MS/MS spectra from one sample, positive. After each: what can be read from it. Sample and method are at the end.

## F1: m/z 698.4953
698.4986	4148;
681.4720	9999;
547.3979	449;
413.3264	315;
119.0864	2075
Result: Best ion formula, uncertain: C42H68NO7+. Estimated probability 0.58. Elutes at 371 s.
Peaks: 119.0864 C9H11+ | 547.3979 C33H55O6+ (loss of C9H13NO) | 681.4720 C42H65O7+ (loss of NH3) | 698.4986 C42H68NO7+ (precursor)
Ranked candidates for C42H64O7 [M+NH4]+: 0.14 CCCCCCCCCCCCCCCCCC(=O)OCC(O)C1OC(c2ccc(C)c(C)c2)OC2COC(c3ccc(C)c(C)c3)OC21 | 0.86 none of these

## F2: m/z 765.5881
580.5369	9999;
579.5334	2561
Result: A weak lead: SM 37:2;O2, C42H83N2O6P, [M+Na]+. Another ion of the same compound would help confirm this. Estimated probability 0.61. Elutes at 387 s.

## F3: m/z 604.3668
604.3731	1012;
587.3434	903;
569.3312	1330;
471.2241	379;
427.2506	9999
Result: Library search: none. No formula scored well. Losses from the precursor: H2O + NH3 to 569.3312. Elutes at 392 s.

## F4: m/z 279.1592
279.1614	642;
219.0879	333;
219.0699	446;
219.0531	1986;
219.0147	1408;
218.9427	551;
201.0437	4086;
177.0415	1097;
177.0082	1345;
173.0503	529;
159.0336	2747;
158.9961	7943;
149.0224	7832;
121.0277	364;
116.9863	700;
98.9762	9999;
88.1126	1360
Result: Probably not a sample metabolite as such: calcium adduct ion, CaC10H27N2O4+. Estimated probability 0.73. Elutes at 397 s.

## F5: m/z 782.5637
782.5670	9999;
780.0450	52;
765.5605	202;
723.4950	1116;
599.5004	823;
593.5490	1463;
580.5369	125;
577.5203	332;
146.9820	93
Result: Likely formula C42H82NO8P ([M+Na]+, ion C42H82NNaO8P+). Estimated probability 0.91. Elutes at 401 s.
Peaks: 146.9820 C2H5NaO4P+ | 599.5004 C37H68NaO4+ (loss of C5H14NO4P) | 723.4950 C39H73NaO8P+ (loss of C3H9N) | 782.5670 C42H82NNaO8P+ (precursor)

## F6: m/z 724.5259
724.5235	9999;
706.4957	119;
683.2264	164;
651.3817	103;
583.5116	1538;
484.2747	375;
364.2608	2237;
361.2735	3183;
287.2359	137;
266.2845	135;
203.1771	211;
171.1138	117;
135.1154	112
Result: A weak lead: PE O-36:5, C41H74NO7P, [M+H]+. Estimated probability 0.58. Elutes at 402 s.
Peaks: 266.2845 C18H36N+ | 287.2359 C20H31O+ | 361.2735 C23H37O3+ | 364.2608 C18H39NO4P+ | 583.5116 C39H67O3+ (loss of C2H8NO4P) | 724.5235 C41H75NO7P+ (precursor)

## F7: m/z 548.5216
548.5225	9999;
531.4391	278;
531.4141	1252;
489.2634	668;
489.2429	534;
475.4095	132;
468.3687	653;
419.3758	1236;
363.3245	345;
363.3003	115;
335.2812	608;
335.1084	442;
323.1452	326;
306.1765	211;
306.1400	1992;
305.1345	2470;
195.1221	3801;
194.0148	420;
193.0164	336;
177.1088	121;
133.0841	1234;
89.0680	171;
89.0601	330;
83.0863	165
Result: Best ion formula, uncertain: C32H70NO5+. A better scan would help confirm this. Elutes at 410 s.

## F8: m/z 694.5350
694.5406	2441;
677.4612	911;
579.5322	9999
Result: Best ion formula, uncertain: C37H77NO8P+. A better scan would help confirm this. Elutes at 410 s.

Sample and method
Organism or sample type: Homo sapiens
Study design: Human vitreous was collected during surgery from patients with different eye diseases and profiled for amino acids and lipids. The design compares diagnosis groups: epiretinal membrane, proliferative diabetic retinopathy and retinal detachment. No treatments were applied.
Clinical group: retinal detachment
Method: positive mode
Material: vitreous body
Project: Metabolomics Workbench ST000699 - GNPS - Human vitreous amino acid & lipid analysis
Accession: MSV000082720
